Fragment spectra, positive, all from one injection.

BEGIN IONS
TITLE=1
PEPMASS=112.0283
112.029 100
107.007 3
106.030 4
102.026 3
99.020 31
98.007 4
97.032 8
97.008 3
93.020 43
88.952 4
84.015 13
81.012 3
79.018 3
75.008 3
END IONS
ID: No confident formula. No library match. Observed at 6.9 min.

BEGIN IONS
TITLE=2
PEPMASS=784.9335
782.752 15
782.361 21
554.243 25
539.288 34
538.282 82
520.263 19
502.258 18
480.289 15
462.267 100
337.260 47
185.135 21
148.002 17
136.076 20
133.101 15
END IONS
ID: Fragments with one fitting formula: 133.101 C10H13+. No confident formula. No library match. Observed at 5.6 min.

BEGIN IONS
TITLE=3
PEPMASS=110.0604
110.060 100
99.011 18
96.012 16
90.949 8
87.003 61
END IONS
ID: Tentative composition C6H8NO+. Observed at 4.2 min.

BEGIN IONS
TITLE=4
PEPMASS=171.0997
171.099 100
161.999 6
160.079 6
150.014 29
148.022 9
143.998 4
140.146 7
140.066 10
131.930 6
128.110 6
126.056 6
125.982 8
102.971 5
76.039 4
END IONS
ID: No confident formula. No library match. Observed at 3.3 min.

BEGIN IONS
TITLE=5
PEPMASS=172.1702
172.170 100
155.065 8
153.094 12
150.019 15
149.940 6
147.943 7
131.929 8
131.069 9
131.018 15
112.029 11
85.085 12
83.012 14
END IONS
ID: Tentative composition C10H22NO+. Observed at 8.1 min.

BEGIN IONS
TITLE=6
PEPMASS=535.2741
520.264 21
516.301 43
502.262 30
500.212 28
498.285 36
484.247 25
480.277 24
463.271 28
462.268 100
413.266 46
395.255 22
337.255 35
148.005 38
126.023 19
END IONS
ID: No confident formula. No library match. Observed at 5.6 min.

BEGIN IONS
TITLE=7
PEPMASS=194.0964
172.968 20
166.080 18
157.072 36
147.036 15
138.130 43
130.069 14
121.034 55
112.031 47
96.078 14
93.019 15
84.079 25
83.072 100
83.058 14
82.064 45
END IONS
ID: No confident formula. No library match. Observed at 6.5 min.

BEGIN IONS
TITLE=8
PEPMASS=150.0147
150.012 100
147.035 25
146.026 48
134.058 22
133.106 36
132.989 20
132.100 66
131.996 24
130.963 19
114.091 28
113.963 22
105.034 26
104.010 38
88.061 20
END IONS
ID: Precursor loses NH3 to 132.989, CH2O2 to 104.010. No confident formula. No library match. Observed at 14.4 min.

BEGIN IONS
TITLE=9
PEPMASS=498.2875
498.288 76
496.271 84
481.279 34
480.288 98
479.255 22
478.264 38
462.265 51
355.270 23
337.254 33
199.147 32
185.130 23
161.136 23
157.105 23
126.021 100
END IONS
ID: Tentative composition C26H44NO6S+. Observed at 5.2 min.

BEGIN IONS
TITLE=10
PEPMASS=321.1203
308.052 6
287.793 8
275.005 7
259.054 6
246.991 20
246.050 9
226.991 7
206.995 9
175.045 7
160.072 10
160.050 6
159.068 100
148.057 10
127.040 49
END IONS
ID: Tentative composition C13H21O9+. This scan alone may not settle the call. Some main peaks are unassigned, so the spectrum may be mixed. Observed at 2.3 min.

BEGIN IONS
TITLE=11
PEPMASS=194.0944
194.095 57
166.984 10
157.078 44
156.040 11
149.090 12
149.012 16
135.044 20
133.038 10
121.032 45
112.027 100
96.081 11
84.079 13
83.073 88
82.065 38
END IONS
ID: Fragments with one fitting formula: 96.081 C6H10N+. No confident formula. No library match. Observed at 6.5 min.

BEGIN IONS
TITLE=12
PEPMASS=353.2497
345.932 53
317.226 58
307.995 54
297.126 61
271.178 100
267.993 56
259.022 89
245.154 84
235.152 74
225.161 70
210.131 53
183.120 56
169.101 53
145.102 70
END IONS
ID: Fragments with one fitting formula: 169.101 C13H13+, 145.102 C11H13+. No confident formula. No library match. Observed at 6.1 min.

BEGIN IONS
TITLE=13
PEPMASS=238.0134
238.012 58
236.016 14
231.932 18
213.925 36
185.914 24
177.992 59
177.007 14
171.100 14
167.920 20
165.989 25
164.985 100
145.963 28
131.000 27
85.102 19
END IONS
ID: Precursor loses C2H4O2 to 177.992. No confident formula. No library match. Observed at 14.3 min.

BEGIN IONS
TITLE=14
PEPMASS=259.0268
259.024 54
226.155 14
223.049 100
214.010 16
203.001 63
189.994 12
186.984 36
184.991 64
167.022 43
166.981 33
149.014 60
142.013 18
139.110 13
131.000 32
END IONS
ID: Likely iron adduct ion: FeC9H15O5+. This scan alone may not settle the call. Observed at 5.8 min.

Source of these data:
Organism: Mus musculus
Instrument: maXis
Data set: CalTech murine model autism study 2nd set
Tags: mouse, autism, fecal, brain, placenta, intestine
